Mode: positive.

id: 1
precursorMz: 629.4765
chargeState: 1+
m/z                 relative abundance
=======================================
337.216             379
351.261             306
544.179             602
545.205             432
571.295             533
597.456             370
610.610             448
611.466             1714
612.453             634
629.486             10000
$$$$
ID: Mass differences fit NH3 to 612.453, H2O to 611.466. Elutes at 10.9 min.

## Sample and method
Sample origin: Homo sapiens
Acquired on: LTQ Velos ETD
Material: blood plasma
Clinical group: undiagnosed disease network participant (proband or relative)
Method: LC-MS/MS lipidomics positive mode
Data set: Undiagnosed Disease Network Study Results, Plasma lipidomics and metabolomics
